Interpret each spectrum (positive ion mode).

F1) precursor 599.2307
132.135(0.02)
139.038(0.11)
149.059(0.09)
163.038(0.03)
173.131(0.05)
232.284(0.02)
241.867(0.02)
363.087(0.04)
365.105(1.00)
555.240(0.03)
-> Fragments with one fitting formula: 173.131 C13H17+, 139.038 C7H7O3+. Ranked ion formulas (unconfirmed): C26H40NaO14+ (score 0.39, explains 77%). RT = 408 s

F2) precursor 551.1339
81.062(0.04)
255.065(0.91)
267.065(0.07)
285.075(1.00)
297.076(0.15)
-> Ranked ion formulas (unconfirmed): C27H28NaO9S+ (score 0.19, explains 93%). RT = 784 s

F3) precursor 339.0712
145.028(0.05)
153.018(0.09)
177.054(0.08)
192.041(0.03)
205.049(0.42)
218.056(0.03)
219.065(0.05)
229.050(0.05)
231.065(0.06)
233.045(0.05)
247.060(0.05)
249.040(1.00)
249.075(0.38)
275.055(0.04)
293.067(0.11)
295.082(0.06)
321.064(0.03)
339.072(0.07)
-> C15H15O9+; most likely C15H14O9 as [M+H]+. No structure assigned. RT = 529 s

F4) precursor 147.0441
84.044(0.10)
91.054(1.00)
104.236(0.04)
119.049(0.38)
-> Ion formula C9H7O2+; adduct and structure open. (p = 1.00). RT = 274 s.
Assigned peaks: 119.049 C8H7O+ | 91.054 C7H7+

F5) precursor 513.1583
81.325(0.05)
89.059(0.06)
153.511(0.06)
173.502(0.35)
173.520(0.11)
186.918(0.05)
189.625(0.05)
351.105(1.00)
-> Best ion formula, uncertain: C21H30NaO13+. (p = 0.68). RT = 262 s.
Assigned peaks: 351.105 C15H20NaO8+ | 89.059 C4H9O2+

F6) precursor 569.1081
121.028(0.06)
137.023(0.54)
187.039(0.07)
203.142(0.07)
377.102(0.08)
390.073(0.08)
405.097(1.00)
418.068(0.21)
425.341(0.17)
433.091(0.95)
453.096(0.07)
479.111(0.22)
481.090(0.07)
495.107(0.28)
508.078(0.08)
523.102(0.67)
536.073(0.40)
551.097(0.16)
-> C31H21O11+; most likely C31H20O11 as [M+H]+. No structure assigned. (p = 0.93). RT = 699 s.
Assigned peaks: 536.073 C30H16O10+• | 523.102 C30H19O9+ | 495.107 C29H19O8+ | 481.090 C28H17O8+ | 479.111 C29H19O7+ | 453.096 C27H17O7+ | 433.091 C24H17O8+ | 418.068 C23H14O8+• | 187.039 C11H7O3+ | 137.023 C7H5O3+ | 121.028 C7H5O2+

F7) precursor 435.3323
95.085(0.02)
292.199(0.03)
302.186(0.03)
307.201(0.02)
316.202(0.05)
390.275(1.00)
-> Ranked ion formulas (unconfirmed): C24H43N4O3+ (score 0.09, explains 72%). RT = 881 s

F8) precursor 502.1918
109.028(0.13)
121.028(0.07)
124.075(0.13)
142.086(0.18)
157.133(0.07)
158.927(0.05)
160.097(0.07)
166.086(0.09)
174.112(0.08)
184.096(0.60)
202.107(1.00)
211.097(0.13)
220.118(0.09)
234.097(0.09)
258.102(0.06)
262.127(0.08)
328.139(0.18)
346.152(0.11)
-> Best ion formula, uncertain: C22H32NO12+. (p = 0.74). RT = 456 s.
Assigned peaks: 262.127 C11H20NO6+ | 234.097 C9H16NO6+ | 220.118 C9H18NO5+ | 211.097 C11H15O4+ | 202.107 C9H16NO4+ | 184.096 C9H14NO3+ | 174.112 C8H16NO3+ | 166.086 C9H12NO2+ | 160.097 C7H14NO3+ | 121.028 C7H5O2+ | 109.028 C6H5O2+

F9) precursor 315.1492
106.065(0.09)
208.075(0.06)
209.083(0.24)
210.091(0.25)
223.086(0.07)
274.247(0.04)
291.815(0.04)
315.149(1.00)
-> C21H19N2O+; most likely C21H18N2O as [M+H]+. No structure assigned. (p = 0.78). RT = 862 s.
Assigned peaks: 315.149 C21H19N2O+ (precursor) | 223.086 C14H11N2O+ | 210.091 C14H12NO+ | 209.083 C14H11NO+• | 208.075 C14H10NO+ | 106.065 C7H8N+

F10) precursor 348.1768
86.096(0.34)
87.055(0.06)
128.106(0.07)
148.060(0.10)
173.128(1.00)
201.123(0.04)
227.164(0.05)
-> C14H26N3O7+; most likely C14H25N3O7 as [M+H]+. No structure assigned. (p = 0.96). RT = 202 s.
Assigned peaks: 201.123 C9H17N2O3+ | 173.128 C8H17N2O2+ | 148.060 C5H10NO4+ | 128.106 C7H14NO+ | 87.055 C3H7N2O+ | 86.096 C5H12N+
Ranked candidates for C14H25N3O7 [M+H]+: Leu-Ser-Glu, CC(C)CC(N)C(=O)NC(CO)C(=O)NC(CCC(=O)O)C(=O)O: 17% | not listed: 83%

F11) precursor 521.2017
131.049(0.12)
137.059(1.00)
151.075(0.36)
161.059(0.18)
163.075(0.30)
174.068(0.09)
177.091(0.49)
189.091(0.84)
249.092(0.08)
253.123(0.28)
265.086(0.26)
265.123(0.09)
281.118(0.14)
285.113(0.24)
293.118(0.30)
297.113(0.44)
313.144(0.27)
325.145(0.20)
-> Ion formula C26H33O11+; adduct and structure open. This scan alone may not settle the call. (p = 0.98). RT = 504 s.
Assigned peaks: 189.091 C12H13O2+ | 177.091 C11H13O2+ | 163.075 C10H11O2+ | 161.059 C10H9O2+ | 151.075 C9H11O2+ | 137.059 C8H9O2+ | 131.049 C9H7O+

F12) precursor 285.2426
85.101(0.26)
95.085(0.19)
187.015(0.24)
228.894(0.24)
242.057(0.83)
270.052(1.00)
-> Fragments with one fitting formula: 95.085 C7H11+, 85.101 C6H13+. RT = 837 s

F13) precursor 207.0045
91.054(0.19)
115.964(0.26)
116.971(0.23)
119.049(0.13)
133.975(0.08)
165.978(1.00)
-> Ranked ion formulas (unconfirmed): C9H7N2S2+ (score 0.78, explains 47%). If right, neutral C9H6N2S2, [M+H]+. RT = 725 s

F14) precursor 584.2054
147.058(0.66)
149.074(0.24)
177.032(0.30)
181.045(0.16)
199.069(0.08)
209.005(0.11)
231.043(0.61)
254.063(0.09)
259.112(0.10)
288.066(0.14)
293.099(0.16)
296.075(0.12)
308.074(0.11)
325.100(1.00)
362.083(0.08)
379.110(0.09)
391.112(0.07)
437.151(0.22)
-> C21H38N5O10S2+; most likely C21H37N5O10S2 as [M+H]+. No structure assigned. Likely class: Carboxylic acids and derivatives. (p = 0.90). RT = 303 s.
Assigned peaks: 437.151 C16H29N4O6S2+ | 391.112 C10H23N4O10S+ | 379.110 C13H23N4O5S2+ | 362.083 C13H20N3O5S2+ | 325.100 C18H17N2O2S+ | 296.075 C13H14NO7+ | 288.066 C6H14N3O10+ | 149.074 C5H13N2OS+ | 147.058 C5H11N2OS+
Ranked candidates for C21H37N5O10S2 [M+H]+: CC(C)(CO)C(O)C(=O)NCCC(=O)NCCSSCC(NC(=O)CCC(N)C(=O)O)C(=O)NCC(=O)O (in silico): 20% | not listed: 80%

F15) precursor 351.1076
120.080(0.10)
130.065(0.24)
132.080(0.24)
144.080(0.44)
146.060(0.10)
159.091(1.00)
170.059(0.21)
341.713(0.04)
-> Fragments with one fitting formula: 159.091 C10H11N2+, 144.080 C10H10N+, 132.080 C9H10N+, 130.065 C9H8N+, 120.080 C8H10N+. Often a marker: 159.091 (tryptophan immonium), 130.065 (indole methylene); isomers are possible. RT = 576 s

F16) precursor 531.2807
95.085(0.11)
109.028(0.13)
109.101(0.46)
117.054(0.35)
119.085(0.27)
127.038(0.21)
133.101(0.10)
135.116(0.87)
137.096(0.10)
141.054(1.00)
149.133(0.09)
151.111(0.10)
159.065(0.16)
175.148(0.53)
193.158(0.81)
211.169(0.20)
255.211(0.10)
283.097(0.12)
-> C26H43O11+; most likely C26H42O11 as [M+H]+. No structure assigned. (p = 0.85). RT = 653 s.
Assigned peaks: 255.211 C19H27+ | 211.169 C13H23O2+ | 193.158 C13H21O+ | 175.148 C13H19+ | 159.065 C7H11O4+ | 151.111 C10H15O+ | 149.133 C11H17+ | 141.054 C7H9O3+ | 137.096 C9H13O+ | 135.116 C10H15+ | 133.101 C10H13+ | 127.038 C6H7O3+ | 119.085 C9H11+ | 117.054 C5H9O3+ | 109.101 C8H13+ | 109.028 C6H5O2+ | 95.085 C7H11+
Ranked candidates for C26H42O11 [M+H]+: COC(=O)CC(C)(O)CC(=O)OC1C(O)C(CO)OC(OC(C)CCC2C(C)=CC(=O)CC2(C)C)C1O (in silico): 12% | not listed: 88%

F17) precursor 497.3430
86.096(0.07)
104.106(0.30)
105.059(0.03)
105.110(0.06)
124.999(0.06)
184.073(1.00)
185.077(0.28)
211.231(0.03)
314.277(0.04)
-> Ion formula C24H51NO7P+; adduct and structure open. Likely class: Glycerophospholipids. The selected precursor is its M+1 isotope peak. (p = 0.97). RT = 957 s

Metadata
Instrument: Orbitrap Fusion
Run type: pooled QC
Method: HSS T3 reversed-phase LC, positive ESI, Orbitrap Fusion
Dataset: Sorghum Root Metabolomics
